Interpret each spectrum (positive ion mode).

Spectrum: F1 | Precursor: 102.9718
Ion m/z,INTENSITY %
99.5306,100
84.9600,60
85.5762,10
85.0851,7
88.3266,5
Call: Likely inorganic or metal-containing ion. A better scan would help confirm this. Estimated probability 0.78. RT = 2.6 min

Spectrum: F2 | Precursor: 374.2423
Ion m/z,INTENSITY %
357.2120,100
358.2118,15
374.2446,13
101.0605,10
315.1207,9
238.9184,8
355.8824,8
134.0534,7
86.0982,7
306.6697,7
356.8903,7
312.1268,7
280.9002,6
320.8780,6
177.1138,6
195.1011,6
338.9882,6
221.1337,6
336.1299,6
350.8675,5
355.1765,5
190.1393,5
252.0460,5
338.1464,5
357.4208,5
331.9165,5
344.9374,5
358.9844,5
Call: Likely formula C15H32O9 ([M+NH4]+, ion C15H36NO9+). Class: Glycerolipids. A better scan would help confirm this. Estimated probability 0.91. RT = 2.2 min.
Peak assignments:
358.2118 = C14H32NO9+
357.2120 = C15H33O9+
195.1011 = C11H15O3+
177.1138 = C8H17O4+
101.0605 = C5H9O2+
Possible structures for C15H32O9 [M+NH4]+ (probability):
OCCOCCOCCOCCOCC(O)COCCOCCO (in silico): 0.05
1,3-bis[2-[2-(2-hydroxyethoxy)ethoxy]ethoxy]propan-2-ol, OCCOCCOCCOCC(O)COCCOCCOCCO: 0.05
OCCOCCOCCOCCOCCOCC(O)COCCO (in silico): 0.03
other: 0.87

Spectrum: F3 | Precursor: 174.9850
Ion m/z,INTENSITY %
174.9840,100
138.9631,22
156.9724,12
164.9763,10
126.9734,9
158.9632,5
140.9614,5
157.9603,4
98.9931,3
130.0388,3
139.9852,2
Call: Likely inorganic or metal-containing ion. A better scan would help confirm this. Estimated probability 0.58. RT = 2.5 min

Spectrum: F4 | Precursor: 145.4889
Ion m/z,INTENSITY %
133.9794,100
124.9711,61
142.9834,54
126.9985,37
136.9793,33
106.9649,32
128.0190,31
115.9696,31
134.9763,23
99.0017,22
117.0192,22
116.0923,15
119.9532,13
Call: Likely inorganic or metal-containing ion. Estimated probability 0.80. RT = 2.3 min

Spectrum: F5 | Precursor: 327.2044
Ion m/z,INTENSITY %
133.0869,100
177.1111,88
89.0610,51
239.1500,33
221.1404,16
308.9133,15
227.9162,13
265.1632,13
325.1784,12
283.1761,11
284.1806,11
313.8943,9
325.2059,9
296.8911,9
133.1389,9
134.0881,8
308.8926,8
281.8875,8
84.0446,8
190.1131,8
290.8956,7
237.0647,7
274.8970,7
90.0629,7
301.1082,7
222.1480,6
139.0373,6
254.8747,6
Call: Likely heptaethylene glycol, OCCOCCOCCOCCOCCOCCOCCO (C14H30O8, [M+H]+). Class: Organooxygen compounds. Estimated probability 0.89. RT = 2.3 min.
Peak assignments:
283.1761 = C12H27O7+
265.1632 = C12H25O6+ (piece *CCOCCOCCOCCOCCOCCO)
239.1500 = C10H23O6+ (piece *OCCOCCOCCOCCOCCO)
221.1404 = C10H21O5+ (piece *CCOCCOCCOCCOCCO)
177.1111 = C8H17O4+ (piece *CCOCCOCCOCCO)
139.0373 = C7H7O3+
133.0869 = C6H13O3+ (piece *CCOCCOCCO)
89.0610 = C4H9O2+ (piece *CCOCCO)
Possible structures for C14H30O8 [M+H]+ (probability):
heptaethylene glycol, OCCOCCOCCOCCOCCOCCOCCO: 0.89
other: 0.11

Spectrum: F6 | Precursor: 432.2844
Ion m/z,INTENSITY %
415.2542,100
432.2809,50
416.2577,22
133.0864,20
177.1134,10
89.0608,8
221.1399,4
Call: Likely Nonaethylene glycol, OCCOCCOCCOCCOCCOCCOCCOCCOCCO (C18H38O10, [M+NH4]+). Class: Organooxygen compounds. Estimated probability 0.87. RT = 2.6 min.
Peak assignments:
432.2809 = precursor
415.2542 = C18H39O10+
221.1399 = C10H21O5+ (piece *CCOCCOCCOCCOCCO)
177.1134 = C8H17O4+ (piece *CCOCCOCCOCCO)
133.0864 = C6H13O3+ (piece *CCOCCOCCO)
89.0608 = C4H9O2+ (piece *CCOCCO)
Possible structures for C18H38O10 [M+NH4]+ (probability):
Nonaethylene glycol, OCCOCCOCCOCCOCCOCCOCCOCCOCCO: 0.87
other: 0.13

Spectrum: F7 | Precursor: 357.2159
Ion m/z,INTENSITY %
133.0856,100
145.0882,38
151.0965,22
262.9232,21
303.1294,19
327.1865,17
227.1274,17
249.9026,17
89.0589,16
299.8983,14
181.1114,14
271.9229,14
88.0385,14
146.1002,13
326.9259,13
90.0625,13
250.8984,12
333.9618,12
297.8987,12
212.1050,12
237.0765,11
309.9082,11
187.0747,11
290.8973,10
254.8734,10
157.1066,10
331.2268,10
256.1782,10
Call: Tentative composition C15H33O9+. A better scan would help confirm this. RT = 2.2 min

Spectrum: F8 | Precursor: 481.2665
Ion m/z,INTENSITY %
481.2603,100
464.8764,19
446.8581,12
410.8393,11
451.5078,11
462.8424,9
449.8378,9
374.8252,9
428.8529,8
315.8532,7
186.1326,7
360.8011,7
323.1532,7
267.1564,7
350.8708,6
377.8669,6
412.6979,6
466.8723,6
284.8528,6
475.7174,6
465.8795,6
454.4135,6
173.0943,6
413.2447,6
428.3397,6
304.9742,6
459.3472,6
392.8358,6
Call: Tentative composition C20H42NaO11+. Another ion of the same compound would help confirm this. RT = 2.7 min

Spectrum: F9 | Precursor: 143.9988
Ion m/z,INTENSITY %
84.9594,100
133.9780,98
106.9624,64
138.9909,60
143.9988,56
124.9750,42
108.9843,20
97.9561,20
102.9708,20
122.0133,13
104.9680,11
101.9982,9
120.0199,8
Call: Likely inorganic or metal-containing ion. Estimated probability 0.80. RT = 2.3 min

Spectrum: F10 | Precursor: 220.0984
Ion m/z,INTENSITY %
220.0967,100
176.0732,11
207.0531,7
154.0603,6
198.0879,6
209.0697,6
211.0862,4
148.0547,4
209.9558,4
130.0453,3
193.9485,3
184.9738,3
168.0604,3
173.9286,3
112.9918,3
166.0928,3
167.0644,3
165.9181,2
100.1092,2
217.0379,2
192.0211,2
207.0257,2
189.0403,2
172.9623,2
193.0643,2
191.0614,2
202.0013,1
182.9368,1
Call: Tentative composition C12H14NO3+. A better scan would help confirm this. RT = 2.3 min

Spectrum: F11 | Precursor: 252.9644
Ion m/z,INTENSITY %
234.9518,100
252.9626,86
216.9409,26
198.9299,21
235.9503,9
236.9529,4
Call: Likely inorganic or metal-containing ion. Estimated probability 0.80. RT = 2.7 min

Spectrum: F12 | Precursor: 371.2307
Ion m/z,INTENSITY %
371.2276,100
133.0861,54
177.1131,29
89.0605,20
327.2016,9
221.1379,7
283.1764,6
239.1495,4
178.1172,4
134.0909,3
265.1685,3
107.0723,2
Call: Likely Octaethylene glycol, OCCOCCOCCOCCOCCOCCOCCOCCO (C16H34O9, [M+H]+). Class: Organooxygen compounds. Estimated probability 0.86. RT = 2.4 min.
Peak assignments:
371.2276 = precursor
327.2016 = C14H31O8+
283.1764 = C12H27O7+ (piece *OCCOCCOCCOCCOCCOCCO)
239.1495 = C10H23O6+ (piece *OCCOCCOCCOCCOCCO)
221.1379 = C10H21O5+ (piece *CCOCCOCCOCCOCCO)
177.1131 = C8H17O4+ (piece *CCOCCOCCOCCO)
133.0861 = C6H13O3+ (piece *CCOCCOCCO)
89.0605 = C4H9O2+ (piece *CCOCCO)
Possible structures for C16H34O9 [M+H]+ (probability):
Octaethylene glycol, OCCOCCOCCOCCOCCOCCOCCOCCO: 0.86
other: 0.14

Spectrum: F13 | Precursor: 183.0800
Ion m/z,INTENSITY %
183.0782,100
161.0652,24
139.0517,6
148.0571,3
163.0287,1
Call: Likely inorganic or metal-containing ion. A better scan would help confirm this. Estimated probability 0.63. RT = 2.3 min

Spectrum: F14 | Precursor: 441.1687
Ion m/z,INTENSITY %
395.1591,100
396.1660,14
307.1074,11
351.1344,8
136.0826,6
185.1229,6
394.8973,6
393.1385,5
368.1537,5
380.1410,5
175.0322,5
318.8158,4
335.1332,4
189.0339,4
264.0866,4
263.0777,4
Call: Tentatively CCOc1cccc(C2NC(C)(C(=O)O)C3C(=O)N(c4ccccc4OC)C(=O)C23)c1O or a related isomer (C23H24N2O7, [M+H]+). Estimated probability 0.58. RT = 2.2 min.
Peak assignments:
395.1591 = C22H23N2O5+
368.1537 = C21H22NO5+
351.1344 = C20H19N2O4+
307.1074 = C18H15N2O3+
264.0866 = C13H14NO5+
Possible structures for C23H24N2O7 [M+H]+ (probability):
CCOc1cccc(C2NC(C)(C(=O)O)C3C(=O)N(c4ccccc4OC)C(=O)C23)c1O: 0.43
other: 0.57

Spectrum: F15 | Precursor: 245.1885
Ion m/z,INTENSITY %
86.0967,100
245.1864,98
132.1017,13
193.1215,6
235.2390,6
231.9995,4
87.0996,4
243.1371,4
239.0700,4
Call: Likely formula C12H24N2O3 ([M+H]+, ion C12H25N2O3+). A better scan would help confirm this. Estimated probability 0.86. RT = 2.4 min.
Peak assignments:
245.1864 = precursor
132.1017 = C6H14NO2+
86.0967 = C5H12N+
Possible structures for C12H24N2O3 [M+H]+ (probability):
H-Leu-Ile-OH, CCC(C)C(NC(=O)C(N)CC(C)C)C(=O)O: 0.09
Leucylleucine, CC(C)CC(N)C(=O)NC(CC(C)C)C(=O)O: 0.06
H-Ile-Leu-OH, CCC(C)C(N)C(=O)NC(CC(C)C)C(=O)O: 0.04
CCCNC(C)C(=O)NC(C(=O)O)C(C)CC (in silico): 0.04
other: 0.77

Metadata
Sample origin: Homo sapiens
Instrument: maXis
This injection: method: C18 reverse phase, ESI positive, maXis; material: facial skin swab; extract: ethanol-water 1:1; clinical group: healthy
Data set: Shiseido skin samples
MassIVE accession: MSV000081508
